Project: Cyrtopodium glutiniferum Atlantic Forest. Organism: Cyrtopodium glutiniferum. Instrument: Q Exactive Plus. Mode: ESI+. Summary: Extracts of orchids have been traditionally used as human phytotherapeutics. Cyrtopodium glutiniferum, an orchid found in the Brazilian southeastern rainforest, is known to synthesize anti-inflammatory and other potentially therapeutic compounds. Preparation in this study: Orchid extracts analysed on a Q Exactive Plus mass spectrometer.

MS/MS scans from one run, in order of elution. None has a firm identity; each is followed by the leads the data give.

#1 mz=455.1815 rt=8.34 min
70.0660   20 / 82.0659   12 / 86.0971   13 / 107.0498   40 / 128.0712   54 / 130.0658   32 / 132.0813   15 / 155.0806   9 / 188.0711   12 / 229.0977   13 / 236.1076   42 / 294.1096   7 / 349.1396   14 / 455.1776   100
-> Small ions: 132.0813 C9H10N+, 130.0658 C9H8N+, 128.0712 C6H10NO2+, 107.0498 C7H7O+, 86.0971 C5H12N+, 82.0659 C5H8N+, 70.0660 C4H8N+.

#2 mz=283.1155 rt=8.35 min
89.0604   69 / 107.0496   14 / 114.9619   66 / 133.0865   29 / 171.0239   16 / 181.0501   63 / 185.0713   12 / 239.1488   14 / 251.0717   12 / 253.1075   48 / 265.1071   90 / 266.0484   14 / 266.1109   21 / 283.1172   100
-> Ion formula probably C12H20NaO6+. This spectrum alone may not be enough to confirm it.

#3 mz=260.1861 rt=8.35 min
71.0499   18 C4H7O+ / 81.0339   24 C5H5O+ / 86.0969   26 / 91.0550   32 C7H7+ / 93.0705   11 C7H9+ / 107.0499   37 C7H7O+ / 108.0448   30 / 121.0654   100 C8H9O+ / 123.0806   10 C8H11O+ / 126.0552   11 / 149.0237   32 / 166.0867   87 / 167.0902   11 / 260.1843   10 precursor
-> Ion formula probably C13H26NO4+. This spectrum alone may not be enough to confirm it. (p = 0.71)

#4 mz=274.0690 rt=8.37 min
70.0659   11 C4H8N+ / 81.0707   3 C6H9+ / 125.0958   3 / 127.0002   10 C3H4NaO4+ / 133.0651   6 C9H9O+ / 142.0622   3 / 188.0692   5 C9H11NNaO2+ loss of C3H2O3 / 228.1030   3 / 228.1967   11 / 230.0795   71 C11H13NNaO3+ loss of CO2 / 231.0827   10 / 274.0693   100 precursor
-> Ion formula probably C12H13NNaO5+. (p = 0.51)

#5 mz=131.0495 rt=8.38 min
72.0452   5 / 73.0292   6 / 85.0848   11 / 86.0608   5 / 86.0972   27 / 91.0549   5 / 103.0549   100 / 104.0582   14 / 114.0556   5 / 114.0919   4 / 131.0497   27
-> Mass differences fit CO to 103.0549. Small ions: 103.0549 C8H7+.

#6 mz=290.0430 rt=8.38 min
81.0706   14 C6H9+ / 107.0492   14 C7H7O+ / 109.0655   15 C7H9O+ / 166.0867   100 C9H12NO2+ / 169.0865   44 C9H13O3+ / 172.0756   28 / 188.0707   30 C11H10NO2+ / 189.0916   32 / 200.0712   31 C12H10NO2+ loss of H3KO3 / 218.0816   31 / 227.1281   27 / 231.1025   14 / 254.1467   27 / 290.0417   26 precursor
-> Tentatively n-carboxyacetyl-d-phenylalanine, O=C(O)CC(=O)NC(Cc1ccccc1)C(=O)O (C12H13NO5, [M+K]+). Likely class: Carboxylic acids and derivatives. Another ion of the same compound would help confirm this. (p = 0.67)

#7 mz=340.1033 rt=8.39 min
70.0660   72 C4H8N+ / 88.0401   71 C3H6NO2+ / 107.0497   97 C7H7O+ / 114.0916   37 C6H12NO+ / 117.0704   57 C9H9+ / 129.0706   47 C10H9+ / 137.0604   49 C8H9O2+ / 161.0601   44 C10H9O2+ / 167.0711   46 C9H11O3+ / 171.0441   51 C11H7O2+ / 187.0757   100 C12H11O2+ / 235.1080   45 / 281.1180   64 / 309.1131   77
-> Ion C15H18NO8+, likely [M+H]+ of C15H17NO8; structure open. (p = 0.78)

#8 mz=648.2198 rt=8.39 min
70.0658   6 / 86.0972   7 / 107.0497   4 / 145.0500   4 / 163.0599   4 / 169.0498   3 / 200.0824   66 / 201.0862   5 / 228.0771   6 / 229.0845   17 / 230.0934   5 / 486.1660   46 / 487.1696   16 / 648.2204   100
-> Small ions: 107.0497 C7H7O+, 86.0972 C5H12N+, 70.0658 C4H8N+.

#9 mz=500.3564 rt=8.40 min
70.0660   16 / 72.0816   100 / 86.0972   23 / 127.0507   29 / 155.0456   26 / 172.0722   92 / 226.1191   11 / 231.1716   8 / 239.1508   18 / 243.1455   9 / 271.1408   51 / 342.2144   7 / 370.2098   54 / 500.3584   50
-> Small ions: 172.0722 C6H10N3O3+, 155.0456 C6H7N2O3+, 127.0507 C5H7N2O2+, 86.0972 C5H12N+, 72.0816 C4H10N+, 70.0660 C4H8N+.

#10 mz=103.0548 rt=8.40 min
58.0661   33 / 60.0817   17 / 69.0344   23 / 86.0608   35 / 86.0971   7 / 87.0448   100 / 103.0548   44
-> Ion formula C8H7+; adduct and structure open. Possibly formed in the source. Some main peaks are unassigned, so the spectrum may be mixed.

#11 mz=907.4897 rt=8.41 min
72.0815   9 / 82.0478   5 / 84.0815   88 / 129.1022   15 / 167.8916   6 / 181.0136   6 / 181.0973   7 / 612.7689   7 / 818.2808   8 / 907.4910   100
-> Small ions: 84.0815 C5H10N+, 72.0815 C4H10N+.

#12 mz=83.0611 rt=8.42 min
53.0032   2 / 55.0552   16 / 56.0504   27 C3H6N+ loss of HCN / 67.0550   3 / 83.0611   100 precursor
-> Ion formula probably C4H7N2+. (p = 0.83).
Structure candidates for C4H6N2 [M+H]+, most likely first: Fomepizole, Cc1cn[nH]c1 9% | 4-methylimidazole, Cc1cnc[nH]1 7% | 1-Methylimidazole, Cn1ccnc1 5% | 2-Methylimidazole, Cc1ncc[nH]1 4% | none of these 75%

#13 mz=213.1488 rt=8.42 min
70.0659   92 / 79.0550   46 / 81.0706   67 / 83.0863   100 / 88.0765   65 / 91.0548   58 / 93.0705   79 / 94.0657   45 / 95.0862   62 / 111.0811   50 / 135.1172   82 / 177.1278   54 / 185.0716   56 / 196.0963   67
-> Mass differences fit 2 H2O to 177.1278. Small ions: 135.1172 C10H15+, 111.0811 C7H11O+, 95.0862 C7H11+, 93.0705 C7H9+, 83.0863 C6H11+, 81.0706 C6H9+, 79.0550 C6H7+.

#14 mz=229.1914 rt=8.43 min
83.0863   6 C6H11+ / 86.0608   10 C4H8NO+ (piece *CNC(=O)CC) / 100.1128   100 C6H14N+ / 101.1160   7 / 117.1393   6 C6H17N2+ / 156.1387   39 C9H18NO+ (piece *CCCCCCNC(=O)CC) / 157.1421   5 / 173.1654   82 C9H21N2O+ (piece *NCCCCCCNC(=O)CC) / 174.1689   10 / 211.1813   4 C12H23N2O+ loss of H2O / 229.1916   35 precursor
-> [M+H]+ of C12H24N2O2, probably N-[6-(propanoylamino)hexyl]propanamide, CCC(=O)NCCCCCCNC(=O)CC. Likely class: Carboxylic acids and derivatives. (p = 0.73).
Structure candidates for C12H24N2O2 [M+H]+, most likely first: N-[6-(propanoylamino)hexyl]propanamide, CCC(=O)NCCCCCCNC(=O)CC 73% | none of these 27%

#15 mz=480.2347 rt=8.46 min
86.0971   33 C5H12N+ / 96.0452   23 C5H6NO+ / 110.0721   33 C5H8N3+ / 133.1017   57 C10H13+ / 143.1072   53 C8H15O2+ / 164.1073   29 C10H14NO+ / 167.1437   40 C11H19O+ / 219.1750   100 C15H23O+ / 230.1394   43 C11H20NO4+ / 237.1859   35 C15H25O2+ / 238.0719   21 C11H12NO5+ / 396.1930   44 C22H26N3O4+ loss of CH8O4 / 444.2148   49 C23H30N3O6+ loss of 2 H2O / 462.2258   21 C23H32N3O7+ loss of H2O
-> Ion C23H34N3O8+, likely [M+H]+ of C23H33N3O8; structure open. Likely class: Carboxylic acids and derivatives. This scan alone may not settle the call. (p = 0.88).
Structure candidates for C23H33N3O8 [M+H]+, most likely first: CC(C)CC(NCC(=O)C(O)C(O)C(O)CO)C(=O)NC(Cc1c[nH]c2ccccc12)C(=O)O (in silico) 12% | CCC(C)C(NCC(=O)C(O)C(O)C(O)CO)C(=O)NC(Cc1c[nH]c2ccccc12)C(=O)O (in silico) 4% | none of these 84%
